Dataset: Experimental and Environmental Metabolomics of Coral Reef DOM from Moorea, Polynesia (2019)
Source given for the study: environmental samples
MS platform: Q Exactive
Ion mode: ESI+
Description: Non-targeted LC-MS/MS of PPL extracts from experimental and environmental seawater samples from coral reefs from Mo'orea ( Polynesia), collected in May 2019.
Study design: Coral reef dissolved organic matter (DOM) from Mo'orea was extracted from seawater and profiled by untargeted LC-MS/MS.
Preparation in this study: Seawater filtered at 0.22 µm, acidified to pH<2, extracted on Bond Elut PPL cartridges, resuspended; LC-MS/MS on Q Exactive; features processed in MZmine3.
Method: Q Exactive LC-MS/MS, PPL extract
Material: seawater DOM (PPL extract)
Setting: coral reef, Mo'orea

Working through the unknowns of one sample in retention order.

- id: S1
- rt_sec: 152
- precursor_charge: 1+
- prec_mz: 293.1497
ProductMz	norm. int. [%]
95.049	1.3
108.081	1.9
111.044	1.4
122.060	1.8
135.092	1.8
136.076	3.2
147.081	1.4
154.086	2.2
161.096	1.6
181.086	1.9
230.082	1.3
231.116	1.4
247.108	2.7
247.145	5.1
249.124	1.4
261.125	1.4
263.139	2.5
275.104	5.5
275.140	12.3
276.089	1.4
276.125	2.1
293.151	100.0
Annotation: C15H21N2O4+; most likely C15H20N2O4 as [M+H]+. No structure assigned. This scan alone may not settle the call. Confidence 0.72.
Assigned peaks: 293.151 C15H21N2O4+ precursor | 275.140 C15H19N2O3+ (loss of H2O) | 263.139 C14H19N2O3+ (loss of CH2O) | 249.124 C13H17N2O3+ (loss of C2H4O) | 247.145 C14H19N2O2+ (loss of CH2O2) | 247.108 C13H15N2O3+ (loss of C2H6O) | 230.082 C13H12NO3+ (loss of C2H9NO) | 181.086 C10H13O3+ | 161.096 C11H13O+ | 154.086 C8H12NO2+ | 147.081 C10H11O+ | 136.076 C8H10NO+ | 135.092 C8H11N2+ | 122.060 C7H8NO+ | 111.044 C6H7O2+ | 108.081 C7H10N+ | 95.049 C6H7O+

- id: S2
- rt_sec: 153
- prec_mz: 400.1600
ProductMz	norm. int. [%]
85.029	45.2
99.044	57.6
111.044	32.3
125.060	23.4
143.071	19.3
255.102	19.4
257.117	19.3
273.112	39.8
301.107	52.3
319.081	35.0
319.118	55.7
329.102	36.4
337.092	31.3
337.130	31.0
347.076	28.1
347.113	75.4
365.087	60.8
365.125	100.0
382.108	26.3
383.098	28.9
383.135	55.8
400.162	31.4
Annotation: C18H26NO9+; most likely C18H22O9 as [M+NH4]+. No structure assigned. Confidence 0.99.
Assigned peaks: 400.162 C18H26NO9+ precursor | 383.135 C18H23O9+ (loss of NH3) | 347.113 C18H19O7+ (loss of 2 H2O + NH3) | 337.092 C16H17O8+ (loss of C2H9NO) | 329.102 C18H17O6+ (loss of H9NO3) | 319.118 C17H19O6+ (loss of CH7NO3) | 319.081 C16H15O7+ (loss of C2H11NO2) | 301.107 C17H17O5+ (loss of CH9NO4) | 273.112 C16H17O4+ | 257.117 C16H17O3+ | 255.102 C16H15O3+ | 143.071 C7H11O3+ | 125.060 C7H9O2+ | 111.044 C6H7O2+ | 99.044 C5H7O2+ | 85.029 C4H5O2+

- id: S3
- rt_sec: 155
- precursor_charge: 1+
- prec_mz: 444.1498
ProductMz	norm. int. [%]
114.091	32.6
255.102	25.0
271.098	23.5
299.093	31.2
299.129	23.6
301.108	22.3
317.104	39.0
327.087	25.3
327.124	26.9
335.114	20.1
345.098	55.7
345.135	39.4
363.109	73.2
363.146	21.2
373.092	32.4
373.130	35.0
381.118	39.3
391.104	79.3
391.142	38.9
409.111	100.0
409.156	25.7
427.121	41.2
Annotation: Ion formula C19H26NO11+; adduct and structure open. Confidence 1.00.
Assigned peaks: 391.104 C19H19O9+ (loss of 2 H2O + NH3) | 381.118 C18H21O9+ (loss of CH5NO2) | 373.092 C19H17O8+ (loss of H9NO3) | 363.109 C18H19O8+ (loss of CH7NO3) | 345.098 C18H17O7+ (loss of CH9NO4) | 335.114 C17H19O7+ | 327.087 C18H15O6+ | 299.129 C18H19O4+ | 255.102 C16H15O3+

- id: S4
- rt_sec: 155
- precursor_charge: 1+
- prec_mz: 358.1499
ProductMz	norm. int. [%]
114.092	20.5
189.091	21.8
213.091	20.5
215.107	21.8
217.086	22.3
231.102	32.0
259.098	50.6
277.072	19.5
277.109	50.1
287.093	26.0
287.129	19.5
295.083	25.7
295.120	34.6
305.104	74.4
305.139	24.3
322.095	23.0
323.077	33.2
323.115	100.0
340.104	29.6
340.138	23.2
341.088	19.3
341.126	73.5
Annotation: Ion formula C16H24NO8+; adduct and structure open.

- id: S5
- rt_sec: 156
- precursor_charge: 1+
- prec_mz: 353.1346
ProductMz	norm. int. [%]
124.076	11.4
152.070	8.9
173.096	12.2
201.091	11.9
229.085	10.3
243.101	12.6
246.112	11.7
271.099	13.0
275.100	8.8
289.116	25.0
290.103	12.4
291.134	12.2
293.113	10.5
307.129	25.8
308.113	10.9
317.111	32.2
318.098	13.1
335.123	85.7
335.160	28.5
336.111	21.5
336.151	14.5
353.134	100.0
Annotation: Best ion formula, uncertain: C16H21N2O7+.

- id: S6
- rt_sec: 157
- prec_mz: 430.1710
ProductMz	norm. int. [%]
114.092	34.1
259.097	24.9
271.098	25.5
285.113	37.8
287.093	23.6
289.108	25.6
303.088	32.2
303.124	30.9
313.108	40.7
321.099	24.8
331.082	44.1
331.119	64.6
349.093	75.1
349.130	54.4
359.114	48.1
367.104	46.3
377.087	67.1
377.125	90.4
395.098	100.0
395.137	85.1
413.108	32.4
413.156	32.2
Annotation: Ion formula C19H28NO10+; adduct and structure open.

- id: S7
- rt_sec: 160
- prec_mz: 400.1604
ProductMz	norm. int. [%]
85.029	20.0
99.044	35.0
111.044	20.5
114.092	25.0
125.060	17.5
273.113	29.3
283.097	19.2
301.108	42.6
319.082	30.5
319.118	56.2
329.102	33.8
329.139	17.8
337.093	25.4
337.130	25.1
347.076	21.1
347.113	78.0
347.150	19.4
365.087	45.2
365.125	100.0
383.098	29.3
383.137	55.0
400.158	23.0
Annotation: Ion formula C18H26NO9+; adduct and structure open. Confidence 1.00.
Assigned peaks: 400.158 C18H26NO9+ precursor | 347.113 C18H19O7+ (loss of 2 H2O + NH3) | 337.093 C16H17O8+ (loss of C2H9NO) | 329.102 C18H17O6+ (loss of H9NO3) | 319.118 C17H19O6+ (loss of CH7NO3) | 319.082 C16H15O7+ (loss of C2H11NO2) | 301.108 C17H17O5+ (loss of CH9NO4) | 283.097 C17H15O4+ | 273.113 C16H17O4+ | 125.060 C7H9O2+ | 111.044 C6H7O2+ | 99.044 C5H7O2+ | 85.029 C4H5O2+

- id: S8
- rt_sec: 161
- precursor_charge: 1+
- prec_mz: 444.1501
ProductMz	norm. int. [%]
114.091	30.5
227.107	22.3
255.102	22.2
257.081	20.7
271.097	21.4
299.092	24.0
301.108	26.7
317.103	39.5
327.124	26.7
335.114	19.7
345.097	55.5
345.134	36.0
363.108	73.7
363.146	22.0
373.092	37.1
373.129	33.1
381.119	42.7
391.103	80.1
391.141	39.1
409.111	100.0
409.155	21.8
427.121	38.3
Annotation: Ion formula C19H26NO11+; adduct and structure open. Confidence 1.00.
Assigned peaks: 391.103 C19H19O9+ (loss of 2 H2O + NH3) | 381.119 C18H21O9+ (loss of CH5NO2) | 373.092 C19H17O8+ (loss of H9NO3) | 363.108 C18H19O8+ (loss of CH7NO3) | 345.097 C18H17O7+ (loss of CH9NO4) | 335.114 C17H19O7+ | 317.103 C17H17O6+ | 301.108 C17H17O5+ | 299.092 C17H15O5+ | 271.097 C16H15O4+ | 255.102 C16H15O3+ | 227.107 C15H15O2+

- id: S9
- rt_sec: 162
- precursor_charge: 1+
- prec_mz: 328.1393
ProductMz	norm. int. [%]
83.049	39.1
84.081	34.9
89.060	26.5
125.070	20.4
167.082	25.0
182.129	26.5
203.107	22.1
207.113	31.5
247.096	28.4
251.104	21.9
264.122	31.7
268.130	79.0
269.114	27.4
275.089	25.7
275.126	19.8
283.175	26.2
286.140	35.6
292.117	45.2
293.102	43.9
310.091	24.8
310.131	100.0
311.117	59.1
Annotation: Neutral losses: H2O + NH3 to 293.102, 2 H2O to 292.117. Low-mass fragments fit 167.082 C8H11N2O2+, 89.060 C4H9O2+, 84.081 C5H10N+, 83.049 C5H7O+.

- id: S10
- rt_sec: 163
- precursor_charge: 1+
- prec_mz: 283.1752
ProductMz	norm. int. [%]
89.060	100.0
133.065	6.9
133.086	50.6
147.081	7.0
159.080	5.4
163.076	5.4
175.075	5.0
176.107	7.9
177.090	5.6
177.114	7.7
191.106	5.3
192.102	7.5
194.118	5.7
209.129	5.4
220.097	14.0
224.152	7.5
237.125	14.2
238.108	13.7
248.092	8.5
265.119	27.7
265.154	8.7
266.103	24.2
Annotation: Low-mass fragments fit 133.086 C6H13O3+, 89.060 C4H9O2+. Formula candidates: C12H27O7+ (31% of fragment height).

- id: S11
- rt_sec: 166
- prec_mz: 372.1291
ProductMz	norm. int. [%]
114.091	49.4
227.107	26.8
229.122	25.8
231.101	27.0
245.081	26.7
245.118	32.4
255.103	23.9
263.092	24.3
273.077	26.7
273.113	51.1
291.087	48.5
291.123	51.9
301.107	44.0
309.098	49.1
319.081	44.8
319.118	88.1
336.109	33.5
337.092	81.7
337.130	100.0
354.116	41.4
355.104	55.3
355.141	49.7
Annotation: Ion formula C16H22NO9+; adduct and structure open. Confidence 1.00.
Assigned peaks: 337.092 C16H17O8+ (loss of H2O + NH3) | 336.109 C16H18NO7+ (loss of 2 H2O) | 319.081 C16H15O7+ (loss of 2 H2O + NH3) | 309.098 C15H17O7+ (loss of CH5NO2) | 291.087 C15H15O6+ (loss of CH7NO3) | 273.077 C15H13O5+ (loss of CH9NO4) | 263.092 C14H15O5+ | 245.118 C15H17O3+ | 245.081 C14H13O4+ | 231.101 C14H15O3+ | 229.122 C15H17O2+ | 227.107 C15H15O2+

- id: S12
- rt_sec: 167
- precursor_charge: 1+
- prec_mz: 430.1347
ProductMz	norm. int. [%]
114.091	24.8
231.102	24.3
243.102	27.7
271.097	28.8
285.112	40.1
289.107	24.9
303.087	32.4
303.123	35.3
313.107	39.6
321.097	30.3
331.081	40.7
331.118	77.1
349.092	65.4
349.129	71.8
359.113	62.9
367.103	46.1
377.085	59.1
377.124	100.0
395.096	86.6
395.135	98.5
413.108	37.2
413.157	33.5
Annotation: Ion formula C18H24NO11+; adduct and structure open. Confidence 0.98.
Assigned peaks: 413.108 C18H21O11+ (loss of NH3) | 367.103 C17H19O9+ (loss of CH5NO2) | 349.092 C17H17O8+ (loss of CH7NO3) | 331.081 C17H15O7+ (loss of CH9NO4) | 321.097 C16H17O7+ | 303.123 C17H19O5+ | 303.087 C16H15O6+ | 289.107 C16H17O5+ | 285.112 C17H17O4+ | 271.097 C16H15O4+ | 243.102 C15H15O3+ | 231.102 C14H15O3+

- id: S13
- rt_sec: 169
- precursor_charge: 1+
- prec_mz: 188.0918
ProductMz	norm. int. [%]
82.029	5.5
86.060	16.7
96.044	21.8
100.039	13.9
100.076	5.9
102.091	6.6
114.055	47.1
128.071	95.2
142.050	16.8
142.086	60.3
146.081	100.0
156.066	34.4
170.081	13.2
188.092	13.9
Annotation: C8H14NO4+; most likely C8H13NO4 as [M+H]+. No structure assigned. This scan alone may not settle the call. Confidence 0.83.
Candidates for C8H13NO4 [M+H]+, with the chance of each: methyl (2S,4R)-1-acetyl-4-hydroxypyrrolidine-2-carboxylate, COC(=O)C1CC(O)CN1C(C)=O 0.08 | methyl (Z)-2-acetamido-4-methoxybut-2-enoate, COCC=C(NC(C)=O)C(=O)OC 0.06 | none of these 0.86
Assigned peaks: 188.092 C8H14NO4+ precursor | 170.081 C8H12NO3+ (loss of H2O) | 156.066 C7H10NO3+ (loss of CH4O) | 146.081 C6H12NO3+ (loss of C2H2O) | 142.086 C7H12NO2+ (loss of CH2O2) | 142.050 C6H8NO3+ (loss of C2H6O) | 128.071 C6H10NO2+ (loss of C2H4O2) | 114.055 C5H8NO2+ (loss of C3H6O2) | 102.091 C5H12NO+ (loss of C3H2O3) | 100.076 C5H10NO+ (loss of C3H4O3) | 100.039 C4H6NO2+ (loss of C4H8O2) | 96.044 C5H6NO+ (loss of C3H8O3) | 86.060 C4H8NO+ | 82.029 C4H4NO+

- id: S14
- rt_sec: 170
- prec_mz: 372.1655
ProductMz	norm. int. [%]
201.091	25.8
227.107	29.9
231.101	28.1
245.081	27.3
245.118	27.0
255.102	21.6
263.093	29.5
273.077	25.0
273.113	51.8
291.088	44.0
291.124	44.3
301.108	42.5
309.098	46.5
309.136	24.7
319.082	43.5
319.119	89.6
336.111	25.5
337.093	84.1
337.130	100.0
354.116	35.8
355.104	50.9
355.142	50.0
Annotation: C17H26NO8+; most likely C17H22O8 as [M+NH4]+. No structure assigned.

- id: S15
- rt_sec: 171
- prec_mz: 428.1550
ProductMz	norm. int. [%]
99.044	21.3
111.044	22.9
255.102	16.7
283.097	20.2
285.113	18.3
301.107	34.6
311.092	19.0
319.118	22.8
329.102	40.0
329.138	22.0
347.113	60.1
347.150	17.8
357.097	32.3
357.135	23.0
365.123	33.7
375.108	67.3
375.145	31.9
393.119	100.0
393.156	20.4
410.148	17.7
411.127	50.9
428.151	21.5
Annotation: C19H26NO10+; most likely C19H22O10 as [M+NH4]+. No structure assigned. Confidence 0.89.
Assigned peaks: 428.151 C19H26NO10+ precursor | 393.119 C19H21O9+ (loss of H2O + NH3) | 375.108 C19H19O8+ (loss of 2 H2O + NH3) | 365.123 C18H21O8+ (loss of CH5NO2) | 357.097 C19H17O7+ (loss of H9NO3) | 347.113 C18H19O7+ (loss of CH7NO3) | 329.102 C18H17O6+ (loss of CH9NO4) | 319.118 C17H19O6+ | 311.092 C18H15O5+ | 301.107 C17H17O5+ | 285.113 C17H17O4+ | 283.097 C17H15O4+ | 255.102 C16H15O3+ | 111.044 C6H7O2+ | 99.044 C5H7O2+

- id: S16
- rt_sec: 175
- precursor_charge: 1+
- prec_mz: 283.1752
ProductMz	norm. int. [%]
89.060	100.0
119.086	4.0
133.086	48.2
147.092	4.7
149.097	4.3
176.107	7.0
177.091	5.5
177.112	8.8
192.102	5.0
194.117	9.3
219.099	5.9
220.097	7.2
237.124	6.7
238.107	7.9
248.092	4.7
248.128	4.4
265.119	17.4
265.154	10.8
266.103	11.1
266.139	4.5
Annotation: Tentatively Hexaethylene glycol, OCCOCCOCCOCCOCCOCCO (C12H26O7, [M+H]+). This scan alone may not settle the call. Confidence 0.52.
Candidates for C12H26O7 [M+H]+, with the chance of each: Hexaethylene glycol, OCCOCCOCCOCCOCCOCCO 0.52 | none of these 0.48
Assigned peaks: 177.112 C8H17O4+ | 149.097 C10H13O+ | 133.086 C6H13O3+ | 119.086 C9H11+ | 89.060 C4H9O2+

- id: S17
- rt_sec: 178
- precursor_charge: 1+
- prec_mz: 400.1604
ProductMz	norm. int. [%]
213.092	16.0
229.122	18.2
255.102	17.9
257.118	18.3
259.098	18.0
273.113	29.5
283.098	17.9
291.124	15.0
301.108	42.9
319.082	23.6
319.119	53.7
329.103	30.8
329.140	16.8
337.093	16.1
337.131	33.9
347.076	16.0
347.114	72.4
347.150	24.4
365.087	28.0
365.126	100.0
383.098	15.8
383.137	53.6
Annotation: C18H26NO9+; most likely C18H22O9 as [M+NH4]+. No structure assigned.

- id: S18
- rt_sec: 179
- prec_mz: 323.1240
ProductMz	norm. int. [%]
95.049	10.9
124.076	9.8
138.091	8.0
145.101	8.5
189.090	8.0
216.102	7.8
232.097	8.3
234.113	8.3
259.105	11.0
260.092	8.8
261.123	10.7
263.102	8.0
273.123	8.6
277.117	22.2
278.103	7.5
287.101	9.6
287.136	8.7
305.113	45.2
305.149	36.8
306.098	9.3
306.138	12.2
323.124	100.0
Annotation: C15H19N2O6+; most likely C15H18N2O6 as [M+H]+. No structure assigned. This scan alone may not settle the call. Confidence 0.72.
Assigned peaks: 323.124 C15H19N2O6+ precursor | 306.098 C15H16NO6+ (loss of NH3) | 305.113 C15H17N2O5+ (loss of H2O) | 278.103 C14H16NO5+ (loss of CH3NO) | 261.123 C14H17N2O3+ (loss of CH2O3) | 260.092 C14H14NO4+ (loss of CH5NO2) | 259.105 C11H17NO6+• | 234.113 C13H16NO3+ (loss of C2H3NO3) | 232.097 C13H14NO3+ (loss of C2H5NO3) | 216.102 C13H14NO2+ | 189.090 C12H13O2+ | 145.101 C11H13+ | 138.091 C8H12NO+ | 124.076 C7H10NO+ | 95.049 C6H7O+

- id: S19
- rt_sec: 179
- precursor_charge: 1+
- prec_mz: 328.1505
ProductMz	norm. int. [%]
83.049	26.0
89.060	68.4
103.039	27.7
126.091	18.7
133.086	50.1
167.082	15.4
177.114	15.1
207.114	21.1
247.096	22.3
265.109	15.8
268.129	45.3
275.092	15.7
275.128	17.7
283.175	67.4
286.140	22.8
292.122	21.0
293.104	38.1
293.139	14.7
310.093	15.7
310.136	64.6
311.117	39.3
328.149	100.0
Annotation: Best ion formula, uncertain: C14H22N3O6+. This ion alone may not settle the call. Confidence 0.52.
Assigned peaks: 328.149 C14H22N3O6+ precursor | 286.140 C12H20N3O5+ (loss of C2H2O) | 268.129 C12H18N3O4+ (loss of C2H4O2) | 207.114 C11H15N2O2+ | 167.082 C8H11N2O2+ | 133.086 C6H13O3+ | 126.091 C7H12NO+ | 103.039 C4H7O3+ | 89.060 C4H9O2+ | 83.049 C5H7O+

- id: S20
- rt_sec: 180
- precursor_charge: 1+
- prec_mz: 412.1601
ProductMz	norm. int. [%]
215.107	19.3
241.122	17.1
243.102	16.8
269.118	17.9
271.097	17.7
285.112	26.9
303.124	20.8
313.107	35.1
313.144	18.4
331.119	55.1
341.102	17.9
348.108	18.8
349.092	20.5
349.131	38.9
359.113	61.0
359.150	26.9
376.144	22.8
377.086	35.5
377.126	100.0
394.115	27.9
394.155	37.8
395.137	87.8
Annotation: C19H26NO9+; most likely C19H22O9 as [M+NH4]+. No structure assigned. Confidence 0.94.
Assigned peaks: 359.113 C19H19O7+ (loss of 2 H2O + NH3) | 349.092 C17H17O8+ (loss of C2H9NO) | 348.108 C17H18NO7+ (loss of C2H8O2) | 341.102 C19H17O6+ (loss of H9NO3) | 331.119 C18H19O6+ (loss of CH7NO3) | 313.107 C18H17O5+ (loss of CH9NO4) | 303.124 C17H19O5+ | 285.112 C17H17O4+ | 271.097 C16H15O4+ | 269.118 C17H17O3+ | 243.102 C15H15O3+ | 241.122 C16H17O2+ | 215.107 C14H15O2+

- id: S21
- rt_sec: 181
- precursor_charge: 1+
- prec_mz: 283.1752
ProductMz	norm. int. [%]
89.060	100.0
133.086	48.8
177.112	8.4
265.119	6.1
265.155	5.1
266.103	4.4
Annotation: [M+H]+ of C12H26O7, probably Hexaethylene glycol, OCCOCCOCCOCCOCCOCCO. Confidence 0.82.
Candidates for C12H26O7 [M+H]+, with the chance of each: Hexaethylene glycol, OCCOCCOCCOCCOCCOCCO 0.82 | none of these 0.18
Assigned peaks: 177.112 C8H17O4+ | 133.086 C6H13O3+ | 89.060 C4H9O2+

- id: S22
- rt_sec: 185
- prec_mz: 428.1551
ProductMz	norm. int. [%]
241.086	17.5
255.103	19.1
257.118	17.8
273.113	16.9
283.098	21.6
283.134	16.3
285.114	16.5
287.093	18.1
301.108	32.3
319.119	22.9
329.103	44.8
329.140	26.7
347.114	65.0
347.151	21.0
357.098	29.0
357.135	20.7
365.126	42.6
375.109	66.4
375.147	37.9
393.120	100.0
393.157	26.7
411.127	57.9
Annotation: C19H26NO10+; most likely C19H22O10 as [M+NH4]+. No structure assigned.
